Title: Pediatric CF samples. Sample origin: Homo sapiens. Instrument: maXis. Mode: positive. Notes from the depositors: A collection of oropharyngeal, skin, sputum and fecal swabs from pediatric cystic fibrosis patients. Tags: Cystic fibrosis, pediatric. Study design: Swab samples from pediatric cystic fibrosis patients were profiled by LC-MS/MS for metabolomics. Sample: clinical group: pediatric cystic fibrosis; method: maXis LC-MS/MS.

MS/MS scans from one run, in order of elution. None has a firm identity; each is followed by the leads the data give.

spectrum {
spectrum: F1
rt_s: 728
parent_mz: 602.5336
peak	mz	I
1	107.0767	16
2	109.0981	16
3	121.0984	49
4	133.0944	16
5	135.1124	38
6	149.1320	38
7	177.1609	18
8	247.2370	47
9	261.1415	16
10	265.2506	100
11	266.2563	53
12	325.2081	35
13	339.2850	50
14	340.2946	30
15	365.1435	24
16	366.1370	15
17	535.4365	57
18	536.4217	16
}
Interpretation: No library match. No confident formula. Small ions: 149.1320 C11H17+, 135.1124 C5H15N2O2+.

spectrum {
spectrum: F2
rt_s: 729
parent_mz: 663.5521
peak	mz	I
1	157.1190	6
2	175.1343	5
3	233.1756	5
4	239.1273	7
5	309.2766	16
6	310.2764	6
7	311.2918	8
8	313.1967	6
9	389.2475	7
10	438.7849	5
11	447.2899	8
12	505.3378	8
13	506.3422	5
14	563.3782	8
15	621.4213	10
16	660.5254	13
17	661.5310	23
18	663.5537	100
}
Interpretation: Tentative composition C41H75O6+. This scan alone may not settle the call.

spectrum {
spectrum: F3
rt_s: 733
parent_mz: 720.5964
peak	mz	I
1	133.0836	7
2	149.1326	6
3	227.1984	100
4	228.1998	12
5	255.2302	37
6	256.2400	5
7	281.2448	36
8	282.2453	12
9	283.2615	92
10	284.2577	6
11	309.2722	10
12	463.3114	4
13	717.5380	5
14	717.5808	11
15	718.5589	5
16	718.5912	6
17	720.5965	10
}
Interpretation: Tentative composition C40H82NO9+.

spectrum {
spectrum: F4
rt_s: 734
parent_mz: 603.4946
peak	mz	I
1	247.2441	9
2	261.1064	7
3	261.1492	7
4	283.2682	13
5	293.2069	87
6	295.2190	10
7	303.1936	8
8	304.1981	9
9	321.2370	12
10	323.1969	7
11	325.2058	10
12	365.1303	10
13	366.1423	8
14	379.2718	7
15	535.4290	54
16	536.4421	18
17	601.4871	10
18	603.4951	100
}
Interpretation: Tentative composition C36H68NaO5+.
Peak formulas, by exact mass: 293.2069 C16H30NaO3+; 535.4290 C31H60NaO5+; 603.4951 C36H68NaO5+ (precursor)

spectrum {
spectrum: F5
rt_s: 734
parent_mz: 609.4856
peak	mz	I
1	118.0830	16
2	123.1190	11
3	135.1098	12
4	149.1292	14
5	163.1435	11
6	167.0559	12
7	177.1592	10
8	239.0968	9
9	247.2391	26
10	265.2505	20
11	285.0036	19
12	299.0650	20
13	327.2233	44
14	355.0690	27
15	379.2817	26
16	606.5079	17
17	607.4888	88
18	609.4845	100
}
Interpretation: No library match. No confident formula. Small ions: 163.1435 C7H19N2O2+.

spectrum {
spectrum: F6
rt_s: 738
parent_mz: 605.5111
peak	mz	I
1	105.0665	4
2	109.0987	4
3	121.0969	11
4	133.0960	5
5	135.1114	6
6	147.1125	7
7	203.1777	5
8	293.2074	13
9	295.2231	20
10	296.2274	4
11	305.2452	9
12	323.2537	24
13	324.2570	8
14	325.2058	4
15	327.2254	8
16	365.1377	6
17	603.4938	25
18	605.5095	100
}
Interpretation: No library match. No confident formula. Small ions: 147.1125 C6H15N2O2+, 133.0960 C5H13N2O2+, 121.0969 C4H13N2O2+.

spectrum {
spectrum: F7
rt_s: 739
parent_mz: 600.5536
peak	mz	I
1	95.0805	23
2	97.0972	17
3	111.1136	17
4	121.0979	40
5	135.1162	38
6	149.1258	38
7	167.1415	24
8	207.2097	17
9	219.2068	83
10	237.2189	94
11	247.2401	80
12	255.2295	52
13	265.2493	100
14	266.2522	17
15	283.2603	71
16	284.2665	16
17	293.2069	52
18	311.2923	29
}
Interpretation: Ion C36H74NO5+, likely [M+NH4]+ of C36H70O5; structure open. Some main peaks are unassigned, so the spectrum may be mixed.

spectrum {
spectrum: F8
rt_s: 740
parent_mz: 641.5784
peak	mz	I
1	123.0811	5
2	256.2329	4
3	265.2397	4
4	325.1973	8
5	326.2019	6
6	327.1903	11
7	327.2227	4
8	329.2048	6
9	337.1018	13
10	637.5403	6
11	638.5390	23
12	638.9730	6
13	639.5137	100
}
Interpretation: Tentative composition C38H77N2O5+. Another ion of the same compound would help confirm this. Some main peaks are unassigned, so the spectrum may be mixed.

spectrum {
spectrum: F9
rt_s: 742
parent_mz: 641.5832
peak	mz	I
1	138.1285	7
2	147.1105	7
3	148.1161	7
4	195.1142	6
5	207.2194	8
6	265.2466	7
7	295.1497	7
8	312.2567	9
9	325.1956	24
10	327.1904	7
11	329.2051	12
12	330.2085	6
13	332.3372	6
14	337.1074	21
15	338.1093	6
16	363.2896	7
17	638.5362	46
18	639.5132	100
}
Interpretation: Tentative composition C38H77N2O5+. Another ion of the same compound would help confirm this. Some main peaks are unassigned, so the spectrum may be mixed.

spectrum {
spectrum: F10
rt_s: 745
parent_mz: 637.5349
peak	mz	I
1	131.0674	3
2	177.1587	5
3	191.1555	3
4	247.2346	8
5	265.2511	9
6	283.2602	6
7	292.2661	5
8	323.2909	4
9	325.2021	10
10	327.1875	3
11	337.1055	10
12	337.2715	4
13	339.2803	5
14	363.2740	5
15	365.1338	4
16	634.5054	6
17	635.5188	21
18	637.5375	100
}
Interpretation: Tentative composition C39H73O6+. This scan alone may not settle the call.

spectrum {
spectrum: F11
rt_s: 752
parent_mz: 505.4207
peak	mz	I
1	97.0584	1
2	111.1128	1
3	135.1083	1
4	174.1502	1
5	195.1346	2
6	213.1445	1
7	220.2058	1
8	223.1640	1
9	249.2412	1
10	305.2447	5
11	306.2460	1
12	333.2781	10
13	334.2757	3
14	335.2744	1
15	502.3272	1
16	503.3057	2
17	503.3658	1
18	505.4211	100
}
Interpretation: Tentative composition C30H58NaO4+.

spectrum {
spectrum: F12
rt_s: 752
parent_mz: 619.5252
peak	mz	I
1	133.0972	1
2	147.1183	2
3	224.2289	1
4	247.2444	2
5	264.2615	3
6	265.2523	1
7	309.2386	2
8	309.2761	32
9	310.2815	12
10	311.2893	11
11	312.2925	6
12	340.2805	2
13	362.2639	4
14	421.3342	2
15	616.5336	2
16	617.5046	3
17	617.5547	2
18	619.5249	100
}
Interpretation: Tentative composition C37H72NaO5+. Another ion of the same compound would help confirm this.

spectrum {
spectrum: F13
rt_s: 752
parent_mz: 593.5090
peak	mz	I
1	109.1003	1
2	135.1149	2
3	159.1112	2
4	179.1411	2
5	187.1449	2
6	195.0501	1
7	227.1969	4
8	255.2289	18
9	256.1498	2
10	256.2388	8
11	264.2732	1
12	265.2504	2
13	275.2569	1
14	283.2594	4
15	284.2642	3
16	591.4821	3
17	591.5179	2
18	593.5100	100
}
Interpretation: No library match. No confident formula. Small ions: 109.1003 C8H13+.

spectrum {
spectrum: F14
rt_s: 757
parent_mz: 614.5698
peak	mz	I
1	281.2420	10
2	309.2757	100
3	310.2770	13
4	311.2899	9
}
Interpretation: Tentative composition C37H76NO5+. This scan alone may not settle the call. Some main peaks are unassigned, so the spectrum may be mixed.

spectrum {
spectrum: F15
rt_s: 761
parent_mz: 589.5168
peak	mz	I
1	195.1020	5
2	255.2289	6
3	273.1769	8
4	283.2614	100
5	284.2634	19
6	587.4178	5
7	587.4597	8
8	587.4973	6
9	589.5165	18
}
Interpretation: Tentative composition C38H69O4+.
Peak formulas, by exact mass: 195.1020 C11H15O3+; 283.2614 C18H35O2+; 589.5165 C38H69O4+ (precursor)

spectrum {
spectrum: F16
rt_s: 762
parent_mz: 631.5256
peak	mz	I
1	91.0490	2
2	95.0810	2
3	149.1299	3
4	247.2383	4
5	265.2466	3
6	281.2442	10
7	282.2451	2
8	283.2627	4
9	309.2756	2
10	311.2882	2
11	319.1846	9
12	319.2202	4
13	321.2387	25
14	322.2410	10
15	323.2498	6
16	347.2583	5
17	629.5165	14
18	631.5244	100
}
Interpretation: Tentative composition C38H72NaO5+.
Peak formulas, by exact mass: 281.2442 C16H34NaO2+; 283.2627 C18H35O2+; 309.2756 C18H38NaO2+; 321.2387 C18H34NaO3+; 347.2583 C22H35O3+; 631.5244 C38H72NaO5+ (precursor)

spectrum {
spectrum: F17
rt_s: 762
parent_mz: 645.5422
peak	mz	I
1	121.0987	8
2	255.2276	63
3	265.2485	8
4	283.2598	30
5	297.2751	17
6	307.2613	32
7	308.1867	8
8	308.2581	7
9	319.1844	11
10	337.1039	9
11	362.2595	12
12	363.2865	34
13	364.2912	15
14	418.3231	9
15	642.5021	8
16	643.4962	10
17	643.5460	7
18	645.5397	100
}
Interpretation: Tentative composition C41H73O5+. This scan alone may not settle the call.

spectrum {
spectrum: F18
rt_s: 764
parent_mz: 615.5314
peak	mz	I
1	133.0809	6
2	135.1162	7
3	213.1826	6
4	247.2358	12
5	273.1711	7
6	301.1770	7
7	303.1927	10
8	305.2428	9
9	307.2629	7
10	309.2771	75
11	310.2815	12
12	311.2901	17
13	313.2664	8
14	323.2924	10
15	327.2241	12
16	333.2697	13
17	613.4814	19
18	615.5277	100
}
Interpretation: [M+Na]+ of C38H72O4; probably 12-[(Z)-icos-11-enoyl]oxyoctadecanoic acid, CCCCCCCCC=CCCCCCCCCCC(=O)OC(CCCCCC)CCCCCCCCCCC(=O)O or a near isomer. This scan alone may not settle the call.
Peak formulas, by exact mass: 135.1162 C10H15+; 303.1927 C17H28NaO3+; 305.2428 C18H34NaO2+; 307.2629 C20H35O2+; 615.5277 C38H72NaO4+ (precursor)

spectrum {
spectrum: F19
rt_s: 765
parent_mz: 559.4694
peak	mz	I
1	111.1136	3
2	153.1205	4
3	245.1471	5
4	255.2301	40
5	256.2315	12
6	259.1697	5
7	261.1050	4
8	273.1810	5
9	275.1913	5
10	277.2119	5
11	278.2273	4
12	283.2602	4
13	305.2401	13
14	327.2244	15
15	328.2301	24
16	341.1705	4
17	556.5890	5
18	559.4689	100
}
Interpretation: Tentative composition C34H64NaO4+. Another ion of the same compound would help confirm this.

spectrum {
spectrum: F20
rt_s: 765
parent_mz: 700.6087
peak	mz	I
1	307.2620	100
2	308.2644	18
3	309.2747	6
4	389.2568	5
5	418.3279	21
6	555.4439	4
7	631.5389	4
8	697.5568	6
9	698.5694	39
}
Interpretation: Tentative composition C41H82NO7+. This scan alone may not settle the call.
Peak formulas, by exact mass: 307.2620 C20H35O2+

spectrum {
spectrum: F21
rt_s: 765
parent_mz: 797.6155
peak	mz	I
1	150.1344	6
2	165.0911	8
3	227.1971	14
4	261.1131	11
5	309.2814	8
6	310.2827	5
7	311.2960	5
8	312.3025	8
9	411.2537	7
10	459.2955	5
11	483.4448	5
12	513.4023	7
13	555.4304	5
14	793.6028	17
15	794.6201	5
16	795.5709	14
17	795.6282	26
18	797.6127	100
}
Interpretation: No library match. No confident formula. Small ions: 165.0911 C10H13O2+.

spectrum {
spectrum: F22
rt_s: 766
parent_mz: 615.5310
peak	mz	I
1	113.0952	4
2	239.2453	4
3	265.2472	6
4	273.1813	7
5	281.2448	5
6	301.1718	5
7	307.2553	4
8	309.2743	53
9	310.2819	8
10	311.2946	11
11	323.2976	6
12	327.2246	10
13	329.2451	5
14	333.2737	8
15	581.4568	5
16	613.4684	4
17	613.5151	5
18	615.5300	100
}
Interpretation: Tentative composition C38H72NaO4+.
Structure candidates for C38H72O4 [M+Na]+, most likely first: ethyl (E)-18-octadecanoyloxyoctadec-9-enoate, CCCCCCCCCCCCCCCCCC(=O)OCCCCCCCCC=CCCCCCCCC(=O)OCC 0.21; 2-[(Z)-octadec-9-enoyl]oxyethyl octadecanoate, CCCCCCCCC=CCCCCCCCC(=O)OCCOC(=O)CCCCCCCCCCCCCCCCC 0.18; none of these 0.61
Peak formulas, by exact mass: 113.0952 C7H13O+; 273.1813 C16H26NaO2+; 281.2448 C16H34NaO2+; 309.2743 C18H38NaO2+; 311.2946 C20H39O2+; 333.2737 C20H38NaO2+; 615.5300 C38H72NaO4+ (precursor)

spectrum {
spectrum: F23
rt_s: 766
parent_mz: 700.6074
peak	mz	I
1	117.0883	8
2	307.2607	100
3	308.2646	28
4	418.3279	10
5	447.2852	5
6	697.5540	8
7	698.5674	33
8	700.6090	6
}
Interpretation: Tentative composition C41H82NO7+. This scan alone may not settle the call.
Peak formulas, by exact mass: 307.2607 C20H35O2+; 700.6090 C41H82NO7+ (precursor)

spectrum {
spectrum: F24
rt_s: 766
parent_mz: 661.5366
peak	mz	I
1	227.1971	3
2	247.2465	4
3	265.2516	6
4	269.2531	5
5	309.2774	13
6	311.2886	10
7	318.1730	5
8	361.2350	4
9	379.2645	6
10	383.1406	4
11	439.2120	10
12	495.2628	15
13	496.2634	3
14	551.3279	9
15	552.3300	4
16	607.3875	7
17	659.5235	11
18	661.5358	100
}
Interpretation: Tentative composition C41H73O6+.

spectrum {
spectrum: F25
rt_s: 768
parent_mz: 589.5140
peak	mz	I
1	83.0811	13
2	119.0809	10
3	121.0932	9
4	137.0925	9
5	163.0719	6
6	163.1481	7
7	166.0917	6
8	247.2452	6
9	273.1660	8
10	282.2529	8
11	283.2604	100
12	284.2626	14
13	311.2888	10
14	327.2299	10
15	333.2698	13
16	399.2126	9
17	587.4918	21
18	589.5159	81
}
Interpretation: The ion is C36H70NaO4+. This scan alone may not settle the call.
